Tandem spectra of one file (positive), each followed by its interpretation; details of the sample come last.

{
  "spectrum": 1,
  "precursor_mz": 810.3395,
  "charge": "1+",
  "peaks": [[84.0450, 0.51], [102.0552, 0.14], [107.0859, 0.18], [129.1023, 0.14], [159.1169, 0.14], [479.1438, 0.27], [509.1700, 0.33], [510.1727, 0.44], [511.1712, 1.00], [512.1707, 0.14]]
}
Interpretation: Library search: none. No confident formula. Fragments with one fitting formula: 159.1169 C12H15+, 129.1023 C6H13N2O+, 107.0859 C8H11+, 102.0552 C4H8NO2+, 84.0450 C4H6NO+. Observed at 8.6 min.

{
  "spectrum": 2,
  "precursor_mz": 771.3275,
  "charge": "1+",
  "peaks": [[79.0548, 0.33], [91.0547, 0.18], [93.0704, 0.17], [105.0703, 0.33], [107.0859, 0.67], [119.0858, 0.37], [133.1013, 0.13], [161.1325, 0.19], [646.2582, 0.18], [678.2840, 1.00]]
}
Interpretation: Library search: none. No confident formula. Fragments with one fitting formula: 161.1325 C12H17+, 133.1013 C10H13+, 119.0858 C9H11+, 107.0859 C8H11+, 105.0703 C8H9+, 93.0704 C7H9+, 91.0547 C7H7+, 79.0548 C6H7+. Observed at 8.6 min.

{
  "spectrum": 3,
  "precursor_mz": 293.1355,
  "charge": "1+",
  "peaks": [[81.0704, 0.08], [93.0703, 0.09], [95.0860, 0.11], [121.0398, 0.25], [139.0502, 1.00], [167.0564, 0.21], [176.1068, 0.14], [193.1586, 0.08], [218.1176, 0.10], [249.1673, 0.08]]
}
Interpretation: Ion formula probably C14H22NaO5+. Another ion of the same compound would help confirm this. Much of the strong signal is not assigned to this ion. Observed at 8.7 min.

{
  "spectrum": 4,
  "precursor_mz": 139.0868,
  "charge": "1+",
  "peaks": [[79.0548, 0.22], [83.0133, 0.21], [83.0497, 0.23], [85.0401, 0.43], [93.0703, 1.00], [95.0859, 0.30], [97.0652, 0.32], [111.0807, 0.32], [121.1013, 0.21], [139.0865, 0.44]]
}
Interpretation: The ion is C7H11N2O+. Observed at 8.7 min.

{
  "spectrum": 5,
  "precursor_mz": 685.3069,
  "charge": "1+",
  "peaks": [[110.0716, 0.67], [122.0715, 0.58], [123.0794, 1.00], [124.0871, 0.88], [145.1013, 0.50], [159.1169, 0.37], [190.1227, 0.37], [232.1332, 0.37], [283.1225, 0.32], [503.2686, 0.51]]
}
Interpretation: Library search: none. No confident formula. Fragments with one fitting formula: 159.1169 C12H15+, 145.1013 C11H13+, 124.0871 C6H10N3+, 122.0715 C6H8N3+, 110.0716 C5H8N3+. Observed at 8.7 min.

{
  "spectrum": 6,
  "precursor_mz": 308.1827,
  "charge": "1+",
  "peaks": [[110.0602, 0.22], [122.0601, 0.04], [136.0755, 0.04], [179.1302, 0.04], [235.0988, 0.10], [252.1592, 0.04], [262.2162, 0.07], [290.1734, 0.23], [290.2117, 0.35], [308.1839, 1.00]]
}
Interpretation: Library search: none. No confident formula. Neutral losses: H2O to 290.1734. Fragments with one fitting formula: 110.0602 C6H8NO+. Observed at 8.7 min.

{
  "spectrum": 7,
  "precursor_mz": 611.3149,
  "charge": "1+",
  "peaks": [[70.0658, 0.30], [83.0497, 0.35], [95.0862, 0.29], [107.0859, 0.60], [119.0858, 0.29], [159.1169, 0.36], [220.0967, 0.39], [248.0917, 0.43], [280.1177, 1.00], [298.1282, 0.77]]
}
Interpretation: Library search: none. No confident formula. Fragments with one fitting formula: 159.1169 C12H15+, 119.0858 C9H11+, 107.0859 C8H11+, 95.0862 C7H11+, 83.0497 C5H7O+. Observed at 8.8 min.

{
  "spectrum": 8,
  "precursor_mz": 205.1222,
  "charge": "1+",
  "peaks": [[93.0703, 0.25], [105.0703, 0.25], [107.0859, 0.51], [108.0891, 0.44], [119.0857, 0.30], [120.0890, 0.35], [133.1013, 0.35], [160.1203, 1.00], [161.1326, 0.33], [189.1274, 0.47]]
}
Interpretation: The ion is C13H17O2+. Much of the strong signal is not assigned to this ion. Observed at 8.8 min.

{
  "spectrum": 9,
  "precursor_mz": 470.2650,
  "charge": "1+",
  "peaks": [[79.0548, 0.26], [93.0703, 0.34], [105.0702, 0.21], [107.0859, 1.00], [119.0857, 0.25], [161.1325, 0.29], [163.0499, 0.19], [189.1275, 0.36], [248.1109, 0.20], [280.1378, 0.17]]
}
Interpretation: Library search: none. No confident formula. Fragments with one fitting formula: 163.0499 C8H7N2O2+, 161.1325 C12H17+, 119.0857 C9H11+, 107.0859 C8H11+, 105.0702 C8H9+, 93.0703 C7H9+, 79.0548 C6H7+. Observed at 8.9 min.

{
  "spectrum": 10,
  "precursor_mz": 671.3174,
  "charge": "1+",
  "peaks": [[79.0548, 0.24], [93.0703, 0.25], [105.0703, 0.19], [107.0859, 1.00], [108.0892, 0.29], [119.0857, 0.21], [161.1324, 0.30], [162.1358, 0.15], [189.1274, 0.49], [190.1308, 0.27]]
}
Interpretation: Ion formula probably C35H47N2O11+. Observed at 8.9 min.
Fragment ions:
  79.0548 = C6H7+
  93.0703 = C7H9+
  105.0703 = C8H9+
  107.0859 = C8H11+
  119.0857 = C9H11+
  161.1324 = C12H17+
  189.1274 = C13H17O+

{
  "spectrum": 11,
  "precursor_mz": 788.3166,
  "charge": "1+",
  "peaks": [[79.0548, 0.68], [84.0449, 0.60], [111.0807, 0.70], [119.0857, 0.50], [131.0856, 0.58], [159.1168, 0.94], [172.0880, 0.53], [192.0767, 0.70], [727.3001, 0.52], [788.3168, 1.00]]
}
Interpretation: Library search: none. No confident formula. Fragments with one fitting formula: 159.1168 C12H15+, 131.0856 C10H11+, 119.0857 C9H11+, 111.0807 C7H11O+, 84.0449 C4H6NO+, 79.0548 C6H7+. Observed at 8.9 min.

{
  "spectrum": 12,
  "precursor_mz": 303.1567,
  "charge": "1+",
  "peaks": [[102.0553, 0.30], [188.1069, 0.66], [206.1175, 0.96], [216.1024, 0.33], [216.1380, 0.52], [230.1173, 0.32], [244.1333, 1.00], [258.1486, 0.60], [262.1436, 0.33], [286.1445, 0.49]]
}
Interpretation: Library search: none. No confident formula. Fragments with one fitting formula: 102.0553 C4H8NO2+. Observed at 8.9 min.

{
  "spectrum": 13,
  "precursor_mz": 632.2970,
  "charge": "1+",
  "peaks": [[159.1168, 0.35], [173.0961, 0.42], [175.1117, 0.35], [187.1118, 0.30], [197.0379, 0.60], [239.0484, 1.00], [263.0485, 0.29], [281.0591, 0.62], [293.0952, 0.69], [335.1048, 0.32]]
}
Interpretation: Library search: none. Ranked ion formulas (unconfirmed): C36H46N3O3S2+, score 0.12. Fragments with one fitting formula: 159.1168 C12H15+. Observed at 9.0 min.

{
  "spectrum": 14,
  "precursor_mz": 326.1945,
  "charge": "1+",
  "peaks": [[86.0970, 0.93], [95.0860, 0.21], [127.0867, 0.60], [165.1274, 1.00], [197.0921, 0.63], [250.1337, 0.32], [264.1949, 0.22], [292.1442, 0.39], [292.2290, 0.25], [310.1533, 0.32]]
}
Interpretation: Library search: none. No confident formula. Fragments with one fitting formula: 165.1274 C11H17O+, 127.0867 C6H11N2O+, 95.0860 C7H11+, 86.0970 C5H12N+. Observed at 9.0 min.

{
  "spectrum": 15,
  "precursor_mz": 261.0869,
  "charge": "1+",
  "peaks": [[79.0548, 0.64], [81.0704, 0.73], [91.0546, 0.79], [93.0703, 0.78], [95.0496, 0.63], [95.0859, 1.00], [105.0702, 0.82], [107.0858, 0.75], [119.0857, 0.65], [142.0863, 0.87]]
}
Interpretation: Ion formula probably C13H13N2O4+. This scan alone may not settle the call. Observed at 9.0 min.
Fragment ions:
  79.0548 = C6H7+ (C7H6N2O4 lost)
  81.0704 = C6H9+ (C7H4N2O4 lost)
  91.0546 = C7H7+ (C6H6N2O4 lost)
  93.0703 = C7H9+ (C6H4N2O4 lost)
  95.0496 = C6H7O+ (C7H6N2O3 lost)
  105.0702 = C8H9+ (C5H4N2O4 lost)
  119.0857 = C9H11+ (C4H2N2O4 lost)

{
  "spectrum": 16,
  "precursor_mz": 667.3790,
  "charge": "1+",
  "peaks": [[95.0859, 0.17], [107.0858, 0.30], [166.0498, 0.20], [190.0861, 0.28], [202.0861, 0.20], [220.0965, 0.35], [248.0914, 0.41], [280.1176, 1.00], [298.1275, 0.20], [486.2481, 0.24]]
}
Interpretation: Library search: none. Ranked ion formulas (unconfirmed): C34H55N2O11+, score 0.17. Fragments with one fitting formula: 107.0858 C8H11+, 95.0859 C7H11+. Observed at 9.1 min.

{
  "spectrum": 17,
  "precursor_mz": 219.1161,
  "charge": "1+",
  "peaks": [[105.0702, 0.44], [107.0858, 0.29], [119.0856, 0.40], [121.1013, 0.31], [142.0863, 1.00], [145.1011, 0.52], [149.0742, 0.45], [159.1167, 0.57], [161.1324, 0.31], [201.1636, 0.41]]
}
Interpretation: [M+H]+ of C9H18N2O2S; best candidate, uncertain: N-[3-oxo-3-(2-sulfanylethylamino)propyl]butanamide, CCCC(=O)NCCC(=O)NCCS. Observed at 9.1 min.
Ranked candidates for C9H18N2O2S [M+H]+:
  N-[3-oxo-3-(2-sulfanylethylamino)propyl]butanamide, CCCC(=O)NCCC(=O)NCCS (0.54)
  something else (0.46)
Fragment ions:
  105.0702 = C8H9+ (CH10N2O2S lost)
  107.0858 = C8H11+ (CH8N2O2S lost)
  119.0856 = C9H11+ (H8N2O2S lost)
  121.1013 = C9H13+ (H6N2O2S lost)
  142.0863 = C7H12NO2+ (C2H7NS lost)
  149.0742 = C5H13N2OS+ (C4H6O lost)

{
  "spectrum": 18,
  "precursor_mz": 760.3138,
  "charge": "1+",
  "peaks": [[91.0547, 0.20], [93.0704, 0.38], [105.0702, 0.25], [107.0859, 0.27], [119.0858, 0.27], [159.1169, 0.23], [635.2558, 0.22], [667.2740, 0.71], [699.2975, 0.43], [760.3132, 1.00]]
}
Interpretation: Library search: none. No confident formula. Fragments with one fitting formula: 159.1169 C12H15+, 119.0858 C9H11+, 107.0859 C8H11+, 105.0702 C8H9+, 93.0704 C7H9+, 91.0547 C7H7+. Observed at 9.1 min.

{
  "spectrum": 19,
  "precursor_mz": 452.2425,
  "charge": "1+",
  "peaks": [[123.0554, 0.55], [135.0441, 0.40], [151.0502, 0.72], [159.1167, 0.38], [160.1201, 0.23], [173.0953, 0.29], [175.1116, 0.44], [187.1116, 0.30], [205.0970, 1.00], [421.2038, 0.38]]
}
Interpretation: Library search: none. No confident formula. Fragments with one fitting formula: 159.1167 C12H15+, 123.0554 C6H7N2O+. Observed at 9.2 min.

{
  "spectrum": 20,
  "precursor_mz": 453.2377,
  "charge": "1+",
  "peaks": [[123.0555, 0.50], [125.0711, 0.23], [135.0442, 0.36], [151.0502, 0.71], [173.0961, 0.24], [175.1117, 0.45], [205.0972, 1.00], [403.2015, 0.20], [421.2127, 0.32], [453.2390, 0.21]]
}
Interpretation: Ion formula probably C26H33N2O5+. Observed at 9.2 min.
Fragment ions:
  123.0555 = C6H7N2O+
  125.0711 = C6H9N2O+
  135.0442 = C8H7O2+
  151.0502 = C7H7N2O2+
  173.0961 = C12H13O+
  175.1117 = C12H15O+
  205.0972 = C11H13N2O2+
  403.2015 = C25H27N2O3+ (CH6O2 lost)
  421.2127 = C25H29N2O4+ (CH4O lost)
  453.2390 = C26H33N2O5+ precursor

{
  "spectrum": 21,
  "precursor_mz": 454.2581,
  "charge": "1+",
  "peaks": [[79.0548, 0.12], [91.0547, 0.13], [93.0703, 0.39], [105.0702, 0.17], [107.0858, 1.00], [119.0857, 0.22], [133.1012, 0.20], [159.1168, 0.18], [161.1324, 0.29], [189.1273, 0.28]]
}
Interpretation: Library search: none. Ranked ion formulas (unconfirmed): C27H36NO5+, score 0.84. Assuming C27H36NO5+: peaks explained: 189.1273 C13H17O+, 161.1324 C12H17+, 159.1168 C12H15+, 133.1012 C10H13+, 119.0857 C9H11+, 107.0858 C8H11+, 105.0702 C8H9+, 93.0703 C7H9+, 91.0547 C7H7+, 79.0548 C6H7+. Observed at 9.3 min.

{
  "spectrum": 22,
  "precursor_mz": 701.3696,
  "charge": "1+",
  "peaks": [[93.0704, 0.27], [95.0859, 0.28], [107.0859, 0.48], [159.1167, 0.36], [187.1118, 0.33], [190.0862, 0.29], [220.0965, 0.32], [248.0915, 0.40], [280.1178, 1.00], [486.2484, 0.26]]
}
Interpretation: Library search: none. No confident formula. Fragments with one fitting formula: 159.1167 C12H15+, 107.0859 C8H11+, 95.0859 C7H11+, 93.0704 C7H9+. Observed at 9.3 min.

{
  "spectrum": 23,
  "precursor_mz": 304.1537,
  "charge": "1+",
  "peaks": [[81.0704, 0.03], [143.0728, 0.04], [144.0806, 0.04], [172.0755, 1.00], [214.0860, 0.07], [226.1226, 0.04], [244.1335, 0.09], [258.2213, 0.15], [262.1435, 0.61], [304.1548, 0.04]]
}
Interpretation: Ion formula probably C17H22NO4+. Observed at 9.3 min.
Fragment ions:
  144.0806 = C10H10N+ (C7H12O4 lost)
  172.0755 = C11H10NO+ (C6H12O3 lost)
  214.0860 = C13H12NO2+ (C4H10O2 lost)
  226.1226 = C15H16NO+ (C2H6O3 lost)
  244.1335 = C15H18NO2+ (C2H4O2 lost)
  262.1435 = C15H20NO3+ (C2H2O lost)
  304.1548 = C17H22NO4+ precursor

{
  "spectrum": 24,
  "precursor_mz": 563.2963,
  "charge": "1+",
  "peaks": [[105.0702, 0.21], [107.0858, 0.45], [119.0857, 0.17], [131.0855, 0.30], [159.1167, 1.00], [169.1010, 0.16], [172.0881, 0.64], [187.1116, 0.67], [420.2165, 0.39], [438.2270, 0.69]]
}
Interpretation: Likely formula C29H42N2O9 ([M+H]+, ion C29H43N2O9+). Observed at 9.3 min.
Ranked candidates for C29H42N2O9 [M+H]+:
  COC1C=CC=C(C)C(O)=Nc2cc(O)cc(c2O)C(OC)C(C)CC(OC)C(O)C(C)C=C(C)C1OC(N)=O (0.11)
  COC1=C2CC(C)CC(OC)C(O)C(C)C=C(C)C(OC(N)=O)C(OC)C=CC=C(C)C(=O)NC(=CC1O)C2=O (0.07)
  something else (0.82)
Fragment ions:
  105.0702 = C8H9+
  107.0858 = C8H11+
  119.0857 = C9H11+
  131.0855 = C10H11+
  159.1167 = C12H15+
  169.1010 = C13H13+
  172.0881 = C12H12O+•
  187.1116 = C13H15O+
  420.2165 = C26H30NO4+ (C3H13NO5 lost)
  438.2270 = C26H32NO5+ (C3H11NO4 lost)

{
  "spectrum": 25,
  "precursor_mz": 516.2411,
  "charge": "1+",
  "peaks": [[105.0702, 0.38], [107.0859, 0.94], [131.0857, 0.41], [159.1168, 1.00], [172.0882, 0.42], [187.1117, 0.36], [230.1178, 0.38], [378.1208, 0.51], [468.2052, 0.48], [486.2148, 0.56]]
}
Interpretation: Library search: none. No confident formula. Fragments with one fitting formula: 159.1168 C12H15+, 131.0857 C10H11+, 107.0859 C8H11+, 105.0702 C8H9+. Observed at 9.3 min.

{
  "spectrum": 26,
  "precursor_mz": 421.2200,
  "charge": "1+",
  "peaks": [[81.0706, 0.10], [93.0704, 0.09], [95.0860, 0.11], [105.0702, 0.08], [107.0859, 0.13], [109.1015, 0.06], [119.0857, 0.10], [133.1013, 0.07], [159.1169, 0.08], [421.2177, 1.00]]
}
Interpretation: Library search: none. No confident formula. Fragments with one fitting formula: 159.1169 C12H15+, 133.1013 C10H13+, 119.0857 C9H11+, 109.1015 C8H13+, 107.0859 C8H11+, 105.0702 C8H9+, 95.0860 C7H11+, 93.0704 C7H9+. Observed at 9.4 min.

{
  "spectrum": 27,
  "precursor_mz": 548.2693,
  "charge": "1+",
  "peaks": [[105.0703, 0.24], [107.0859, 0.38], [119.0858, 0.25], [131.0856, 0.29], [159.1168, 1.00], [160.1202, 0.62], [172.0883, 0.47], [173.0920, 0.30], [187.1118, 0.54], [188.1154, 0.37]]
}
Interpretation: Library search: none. No confident formula. Fragments with one fitting formula: 173.0920 C7H13N2O3+, 159.1168 C12H15+, 131.0856 C10H11+, 119.0858 C9H11+, 107.0859 C8H11+, 105.0703 C8H9+. Observed at 9.4 min.

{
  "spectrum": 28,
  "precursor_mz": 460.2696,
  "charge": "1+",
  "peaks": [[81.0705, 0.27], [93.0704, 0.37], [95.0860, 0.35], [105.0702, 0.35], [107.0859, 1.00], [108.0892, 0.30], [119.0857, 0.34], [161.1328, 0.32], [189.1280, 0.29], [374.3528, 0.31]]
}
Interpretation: Likely formula C26H37NO6 ([M+H]+, ion C26H38NO6+). Observed at 9.5 min.
Fragment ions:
  81.0705 = C6H9+
  93.0704 = C7H9+
  95.0860 = C7H11+
  105.0702 = C8H9+
  107.0859 = C8H11+
  119.0857 = C9H11+
  161.1328 = C12H17+
  189.1280 = C13H17O+

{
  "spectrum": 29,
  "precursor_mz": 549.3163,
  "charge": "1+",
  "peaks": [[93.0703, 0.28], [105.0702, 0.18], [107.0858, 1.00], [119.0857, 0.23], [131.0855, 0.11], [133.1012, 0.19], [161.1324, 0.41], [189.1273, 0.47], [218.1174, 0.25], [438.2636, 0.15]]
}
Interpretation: Tentatively Reblastatin, COc1c(O)cc2cc1CC(C)CC(OC)C(O)C(C)C=C(C)C(OC(N)=O)C(OC)CCC=C(C)C(=O)N2 or a related isomer (C29H44N2O8, [M+H]+). Observed at 9.5 min.
Ranked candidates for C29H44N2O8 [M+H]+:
  Reblastatin, COc1c(O)cc2cc1CC(C)CC(OC)C(O)C(C)C=C(C)C(OC(N)=O)C(OC)CCC=C(C)C(=O)N2 (0.10)
  something else (0.90)
Fragment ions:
  93.0703 = C7H9+
  105.0702 = C8H9+
  107.0858 = C8H11+
  119.0857 = C9H11+
  131.0855 = C10H11+
  133.1012 = C10H13+
  161.1324 = C12H17+
  189.1273 = C13H17O+
  218.1174 = C13H16NO2+
  438.2636 = C27H36NO4+ (C2H9NO4 lost)

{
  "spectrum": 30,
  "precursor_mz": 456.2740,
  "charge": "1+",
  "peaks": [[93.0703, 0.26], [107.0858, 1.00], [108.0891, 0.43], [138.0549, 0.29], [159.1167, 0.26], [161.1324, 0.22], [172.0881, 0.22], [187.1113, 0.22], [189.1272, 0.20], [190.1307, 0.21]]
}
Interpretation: Likely formula C27H37NO5 ([M+H]+, ion C27H38NO5+). Observed at 9.5 min.
Fragment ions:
  93.0703 = C7H9+
  107.0858 = C8H11+
  138.0549 = C7H8NO2+
  159.1167 = C12H15+
  161.1324 = C12H17+
  172.0881 = C12H12O+•
  187.1113 = C13H15O+
  189.1272 = C13H17O+

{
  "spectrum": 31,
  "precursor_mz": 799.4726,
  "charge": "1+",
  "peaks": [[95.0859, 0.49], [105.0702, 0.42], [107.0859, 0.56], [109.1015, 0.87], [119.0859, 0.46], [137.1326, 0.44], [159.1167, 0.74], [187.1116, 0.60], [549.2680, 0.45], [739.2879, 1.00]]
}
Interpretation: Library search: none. No confident formula. Fragments with one fitting formula: 159.1167 C12H15+, 137.1326 C10H17+, 119.0859 C9H11+, 109.1015 C8H13+, 107.0859 C8H11+, 105.0702 C8H9+, 95.0859 C7H11+. Observed at 9.6 min.

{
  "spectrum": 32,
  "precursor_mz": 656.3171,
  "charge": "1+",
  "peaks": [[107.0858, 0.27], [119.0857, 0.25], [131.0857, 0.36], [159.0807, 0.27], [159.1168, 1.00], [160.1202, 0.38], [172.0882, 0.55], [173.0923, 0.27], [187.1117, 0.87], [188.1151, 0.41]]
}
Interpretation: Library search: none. Ranked ion formulas (unconfirmed): C34H46N3O10+, score 0.11. Fragments with one fitting formula: 159.1168 C12H15+, 131.0857 C10H11+, 119.0857 C9H11+, 107.0858 C8H11+. Observed at 9.6 min.

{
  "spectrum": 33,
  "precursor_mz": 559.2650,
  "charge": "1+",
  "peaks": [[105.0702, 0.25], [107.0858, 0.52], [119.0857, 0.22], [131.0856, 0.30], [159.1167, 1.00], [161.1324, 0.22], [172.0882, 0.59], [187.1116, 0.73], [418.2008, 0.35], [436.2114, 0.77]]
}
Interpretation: Ion formula probably C29H39N2O9+. Observed at 9.6 min.
Ranked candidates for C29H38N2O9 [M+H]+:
  COC1=C2C(=O)C(=CC1=O)NC(=O)C(C)=CC=CC(OC)C(OC(N)=O)C(C)=CC(C)C1OC2C(C)CC1OC (0.21)
  C=C1CC2=C(OC)C(=O)C=C(NC(=O)C(C)=CC=CC(OC)C(OC(N)=O)C(C)=CC(C)C(O)C(OC)C1)C2=O (0.12)
  COC1=C2C=C(C)CC(OC)C(O)C(C)C=C(C)C(OC(N)=O)C(OC)C=CC=C(C)C(=O)N=C(CC1=O)C2=O (0.06)
  something else (0.61)
Fragment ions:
  105.0702 = C8H9+
  107.0858 = C8H11+
  119.0857 = C9H11+
  131.0856 = C10H11+
  159.1167 = C12H15+
  161.1324 = C12H17+
  172.0882 = C12H12O+•
  187.1116 = C13H15O+
  418.2008 = C26H28NO4+ (C3H11NO5 lost)
  436.2114 = C26H30NO5+ (C3H9NO4 lost)

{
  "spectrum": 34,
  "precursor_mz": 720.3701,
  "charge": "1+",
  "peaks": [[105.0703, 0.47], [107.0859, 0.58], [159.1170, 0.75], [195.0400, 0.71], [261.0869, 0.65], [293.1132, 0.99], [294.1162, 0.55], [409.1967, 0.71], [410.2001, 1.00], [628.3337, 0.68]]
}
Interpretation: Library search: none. No confident formula. Fragments with one fitting formula: 159.1170 C12H15+, 107.0859 C8H11+, 105.0703 C8H9+. Observed at 9.6 min.

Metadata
Organism listed for the study: Streptomyces
Acquired on: Q Exactive
Study design: Streptomyces species, including clavulanic acid producers, were grown on solid media and extracted with methanol (M) or PBS. Extracts were compared by untargeted LC-MS/MS to link metabolites to biosynthetic gene clusters. Runs include overexpression and knockout strains versus wild type, several media, environmental samples, media controls and blanks.
Run details: medium: MYM; genotype: wild type; extract: methanol
Dataset: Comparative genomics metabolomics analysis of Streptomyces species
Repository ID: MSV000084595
